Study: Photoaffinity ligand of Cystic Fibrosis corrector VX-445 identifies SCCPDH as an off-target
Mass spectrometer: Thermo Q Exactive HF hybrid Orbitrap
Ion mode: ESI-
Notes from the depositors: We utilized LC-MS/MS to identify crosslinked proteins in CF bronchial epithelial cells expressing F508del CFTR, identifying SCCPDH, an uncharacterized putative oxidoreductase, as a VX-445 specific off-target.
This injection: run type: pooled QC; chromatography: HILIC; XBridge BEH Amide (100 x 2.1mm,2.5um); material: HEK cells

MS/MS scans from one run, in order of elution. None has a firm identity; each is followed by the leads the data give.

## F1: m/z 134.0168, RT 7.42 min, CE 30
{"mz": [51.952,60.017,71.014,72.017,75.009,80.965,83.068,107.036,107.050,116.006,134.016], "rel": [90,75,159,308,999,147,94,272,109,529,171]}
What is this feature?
Best ion formula, uncertain: C4H5O5-. What was isolated is the M+1 isotope of that ion.

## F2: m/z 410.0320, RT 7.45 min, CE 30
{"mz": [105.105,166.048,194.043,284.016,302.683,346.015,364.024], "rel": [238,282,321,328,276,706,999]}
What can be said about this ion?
Candidate ion formulas, none certain: C11H12N3O14- (78% of fragment height). Assuming C11H12N3O14-: main product ions: 364.024 C10H10N3O12-, 346.015 C10H8N3O11-, 284.016 C9H6N3O8-. Mass differences fit CH2O2 to 364.024, CH2O2 + H2O to 346.015.

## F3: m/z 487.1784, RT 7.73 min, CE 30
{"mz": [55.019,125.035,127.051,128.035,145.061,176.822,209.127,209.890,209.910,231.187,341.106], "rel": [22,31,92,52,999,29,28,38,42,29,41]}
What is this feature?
Candidate ion formulas, none certain: C17H31N2O14- (81% of fragment height).

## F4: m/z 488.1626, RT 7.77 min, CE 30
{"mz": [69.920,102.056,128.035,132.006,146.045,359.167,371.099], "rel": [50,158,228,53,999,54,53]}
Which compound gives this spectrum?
Not annotated.

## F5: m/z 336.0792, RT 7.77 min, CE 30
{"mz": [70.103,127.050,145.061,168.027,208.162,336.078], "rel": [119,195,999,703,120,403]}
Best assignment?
Unknown.

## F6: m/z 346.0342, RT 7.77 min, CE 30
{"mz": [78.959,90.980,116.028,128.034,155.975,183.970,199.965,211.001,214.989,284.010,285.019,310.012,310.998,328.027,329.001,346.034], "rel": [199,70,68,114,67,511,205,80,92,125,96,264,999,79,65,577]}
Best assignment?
Mass differences fit H2O + NH3 to 310.998, 2 H2O to 310.012.

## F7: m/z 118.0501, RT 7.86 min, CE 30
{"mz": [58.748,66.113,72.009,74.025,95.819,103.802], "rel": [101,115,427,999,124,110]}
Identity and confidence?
threonine, CC(O)C(N)C(=O)O; C4H9NO3, [M-H]-. No standard was run. Likely class: Carboxylic acids and derivatives.
Candidates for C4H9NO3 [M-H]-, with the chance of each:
- threonine, CC(O)C(N)C(=O)O: 93%
- not listed: 7%
Assigned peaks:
- 72.009 = C2H2NO2- (loss of C2H6O)
- 74.025 = C2H4NO2- glycinate

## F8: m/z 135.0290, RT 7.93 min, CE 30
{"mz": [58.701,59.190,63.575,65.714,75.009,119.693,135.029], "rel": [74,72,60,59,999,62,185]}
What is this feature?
Ion formula C4H7O5-; adduct and structure open. This scan alone may not settle the call. The spectrum may be mixed.
Assigned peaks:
- 75.009 = C2H3O3- (loss of C2H4O2)
- 135.029 = C4H7O5- (precursor)
